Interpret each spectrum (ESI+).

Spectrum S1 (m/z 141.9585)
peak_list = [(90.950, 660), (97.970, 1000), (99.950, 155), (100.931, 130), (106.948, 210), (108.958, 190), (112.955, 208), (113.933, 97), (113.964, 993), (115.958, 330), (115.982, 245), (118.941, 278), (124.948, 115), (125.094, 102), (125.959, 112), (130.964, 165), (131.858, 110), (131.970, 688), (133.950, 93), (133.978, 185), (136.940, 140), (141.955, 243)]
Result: Likely inorganic or metal-containing ion. RT 10.0 min.

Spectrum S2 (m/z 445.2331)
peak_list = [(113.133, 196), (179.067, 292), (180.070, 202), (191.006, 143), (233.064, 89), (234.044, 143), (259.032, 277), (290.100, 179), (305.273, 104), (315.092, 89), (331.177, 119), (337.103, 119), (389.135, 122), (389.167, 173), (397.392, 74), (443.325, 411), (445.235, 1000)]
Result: Ion formula probably C20H39NaO7P+. This scan alone may not settle the call. RT 9.9 min.

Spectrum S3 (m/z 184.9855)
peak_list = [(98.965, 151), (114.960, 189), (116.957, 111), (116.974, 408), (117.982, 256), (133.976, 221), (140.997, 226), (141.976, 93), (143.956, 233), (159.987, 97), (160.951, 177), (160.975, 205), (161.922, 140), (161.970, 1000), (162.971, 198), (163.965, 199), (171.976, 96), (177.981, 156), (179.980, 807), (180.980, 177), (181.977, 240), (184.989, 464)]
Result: Likely inorganic or metal-containing ion. This scan alone may not settle the call. RT 10.0 min.

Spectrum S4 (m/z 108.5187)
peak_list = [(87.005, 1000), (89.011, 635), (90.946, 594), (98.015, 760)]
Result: Likely inorganic or metal-containing ion. This scan alone may not settle the call. RT 10.0 min.

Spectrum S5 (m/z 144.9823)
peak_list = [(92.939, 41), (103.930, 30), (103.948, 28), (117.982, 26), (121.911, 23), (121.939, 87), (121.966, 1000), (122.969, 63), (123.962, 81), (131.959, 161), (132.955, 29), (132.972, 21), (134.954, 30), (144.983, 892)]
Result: Likely inorganic or metal-containing ion. RT 9.9 min.

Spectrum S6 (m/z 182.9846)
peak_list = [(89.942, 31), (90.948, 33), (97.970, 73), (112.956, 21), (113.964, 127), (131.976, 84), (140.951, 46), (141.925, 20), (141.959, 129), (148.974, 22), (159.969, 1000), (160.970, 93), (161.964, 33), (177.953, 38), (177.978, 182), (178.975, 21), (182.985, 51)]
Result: Likely inorganic or metal-containing ion. RT 10.0 min.

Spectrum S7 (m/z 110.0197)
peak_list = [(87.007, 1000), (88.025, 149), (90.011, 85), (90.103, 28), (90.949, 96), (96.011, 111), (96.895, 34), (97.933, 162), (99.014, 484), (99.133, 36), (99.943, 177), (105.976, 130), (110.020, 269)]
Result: Reads as magnesium adduct ion (MgC2H7O2Na+). This scan alone may not settle the call. RT 10.0 min.

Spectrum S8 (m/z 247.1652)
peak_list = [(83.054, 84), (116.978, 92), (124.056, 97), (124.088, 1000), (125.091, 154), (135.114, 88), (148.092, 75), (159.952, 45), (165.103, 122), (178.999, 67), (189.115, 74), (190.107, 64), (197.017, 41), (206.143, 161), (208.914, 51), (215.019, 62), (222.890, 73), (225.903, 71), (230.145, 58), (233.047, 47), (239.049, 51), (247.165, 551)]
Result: Composition C12H19N6+; not identified further. This scan alone may not settle the call. RT 10.0 min.
Annotated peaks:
124.088: C6H10N3+
189.115: C10H13N4+ (C2H6N2 lost)
190.107: C9H12N5+ (C3H7N lost)
247.165: C12H19N6+ precursor

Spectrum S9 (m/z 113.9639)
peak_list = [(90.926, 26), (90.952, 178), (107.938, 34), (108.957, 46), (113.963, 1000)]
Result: Likely inorganic or metal-containing ion. RT 10.0 min.

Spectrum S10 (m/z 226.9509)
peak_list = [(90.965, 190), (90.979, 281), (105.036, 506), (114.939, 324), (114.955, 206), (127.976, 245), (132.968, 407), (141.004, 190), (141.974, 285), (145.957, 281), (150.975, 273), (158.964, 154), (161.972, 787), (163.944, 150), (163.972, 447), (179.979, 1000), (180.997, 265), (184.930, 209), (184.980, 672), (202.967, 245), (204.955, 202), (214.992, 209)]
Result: Likely inorganic or metal-containing ion. This scan alone may not settle the call. RT 9.9 min.

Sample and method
Organism: Homo sapiens
Mass spectrometer: maXis
Extract: 80% methanol
Method: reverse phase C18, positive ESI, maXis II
Clinical group: deceased
Material: skin swab
Treatment: decomposition of donor body outdoors
Data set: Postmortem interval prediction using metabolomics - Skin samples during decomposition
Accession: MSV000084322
